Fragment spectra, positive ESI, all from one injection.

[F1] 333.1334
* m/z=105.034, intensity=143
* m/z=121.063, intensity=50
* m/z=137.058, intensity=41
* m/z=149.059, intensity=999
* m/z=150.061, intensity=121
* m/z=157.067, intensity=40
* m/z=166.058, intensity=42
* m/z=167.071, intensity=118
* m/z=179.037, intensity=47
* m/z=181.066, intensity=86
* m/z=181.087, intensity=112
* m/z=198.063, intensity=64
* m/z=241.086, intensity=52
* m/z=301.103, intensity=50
Ion formula probably C18H21O6+. This ion alone may not settle the call. Elutes at 5.1 min.
Annotated peaks: 241.086 C15H13O3+ loss of C3H8O3 | 181.087 C10H13O3+ | 181.066 C13H9O+ | 167.071 C9H11O3+ | 149.059 C9H9O2+ | 137.058 C8H9O2+ | 105.034 C7H5O+

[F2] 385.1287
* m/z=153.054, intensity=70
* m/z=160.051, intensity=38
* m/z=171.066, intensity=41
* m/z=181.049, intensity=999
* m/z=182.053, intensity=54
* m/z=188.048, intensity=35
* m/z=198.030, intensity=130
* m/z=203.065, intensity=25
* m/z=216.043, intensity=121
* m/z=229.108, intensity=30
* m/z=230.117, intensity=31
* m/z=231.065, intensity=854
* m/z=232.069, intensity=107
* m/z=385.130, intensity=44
C21H21O7+; most likely C21H20O7 as [M+H]+. No structure assigned. Elutes at 5.3 min.
Annotated peaks: 385.130 C21H21O7+ (precursor) | 231.065 C13H11O4+ | 181.049 C9H9O4+ | 171.066 C8H11O4+ | 153.054 C8H9O3+

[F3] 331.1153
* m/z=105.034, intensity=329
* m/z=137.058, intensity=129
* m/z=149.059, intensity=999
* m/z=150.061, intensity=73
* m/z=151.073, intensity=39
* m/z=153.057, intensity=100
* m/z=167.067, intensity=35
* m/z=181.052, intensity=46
C16H20NaO6+; most likely C16H20O6 as [M+Na]+. No structure assigned. Elutes at 5.6 min.
Ranked candidates for C16H20O6 [M+Na]+: 2-[2-(2-prop-2-enoyloxyethoxy)ethoxy]ethyl benzoate, C=CC(=O)OCCOCCOCCOC(=O)c1ccccc1, p=9% | CCOC(=O)CC1(C2(c3ccccc3)OCCO2)OCCO1, p=8% | not listed, p=83%
Annotated peaks: 149.059 C9H9O2+ | 137.058 C6H10NaO2+ | 105.034 C7H5O+

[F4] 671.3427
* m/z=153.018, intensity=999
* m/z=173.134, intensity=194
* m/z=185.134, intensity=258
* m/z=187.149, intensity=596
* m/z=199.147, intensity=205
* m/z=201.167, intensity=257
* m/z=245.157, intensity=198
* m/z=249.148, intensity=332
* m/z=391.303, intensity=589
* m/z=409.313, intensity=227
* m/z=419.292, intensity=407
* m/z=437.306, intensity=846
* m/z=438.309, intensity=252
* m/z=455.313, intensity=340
Likely CC1(C)CCC2(C(=O)O)CCC3(C)C(=CCC4C5(C)CC(O)C(OC(=O)c6cc(O)c(O)c(O)c6)C(C)(C(=O)O)C5CCC43C)C2C1O or a close isomer (C37H50O11, [M+H]+). Elutes at 5.9 min.
Ranked candidates for C37H50O11 [M+H]+: CC1(C)CCC2(C(=O)O)CCC3(C)C(=CCC4C5(C)CC(O)C(OC(=O)c6cc(O)c(O)c(O)c6)C(C)(C(=O)O)C5CCC43C)C2C1O, p=8% | CC1(C)CCC2(C(=O)O)CCC3(C)C(=CCC4C5(C)CC(OC(=O)c6cc(O)c(O)c(O)c6)C(O)C(C)(C(=O)O)C5CCC43C)C2C1O, p=4% | not listed, p=88%
Annotated peaks: 455.313 C29H43O4+ | 437.306 C29H41O3+ | 419.292 C29H39O2+ | 249.148 C15H21O3+ | 199.147 C15H19+ | 187.149 C14H19+ | 185.134 C14H17+ | 173.134 C13H17+ | 153.018 C7H5O4+

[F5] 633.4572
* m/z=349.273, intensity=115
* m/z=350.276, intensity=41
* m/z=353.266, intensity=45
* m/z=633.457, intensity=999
Composition C32H66NaO10+; not identified further. This ion alone may not settle the call. Elutes at 8.5 min.

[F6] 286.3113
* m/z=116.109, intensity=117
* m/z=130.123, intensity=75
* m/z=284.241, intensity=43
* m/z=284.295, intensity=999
Composition C18H40NO+; not identified further. Elutes at 8.8 min.

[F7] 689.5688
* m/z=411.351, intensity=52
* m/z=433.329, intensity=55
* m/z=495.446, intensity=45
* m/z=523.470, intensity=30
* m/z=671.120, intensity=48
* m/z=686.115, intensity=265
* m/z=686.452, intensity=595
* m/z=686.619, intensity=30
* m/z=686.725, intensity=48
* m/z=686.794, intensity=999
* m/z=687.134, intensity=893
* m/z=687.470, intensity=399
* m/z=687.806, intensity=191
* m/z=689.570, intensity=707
Ion formula probably C41H78NaO6+. Some main peaks are unassigned, so the spectrum may be mixed. Elutes at 12.0 min.

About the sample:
Source given for the study: food fermentation metagenome
MS platform: maXis
Preparation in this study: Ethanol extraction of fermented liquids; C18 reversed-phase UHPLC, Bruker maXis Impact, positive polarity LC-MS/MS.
Extract: ethanol
Material: Whiskey
Food ontology: grain/grass
Method: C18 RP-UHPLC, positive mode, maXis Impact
Setting: beverage
Project: GFOP - Food - Plate3 fermentedLQ
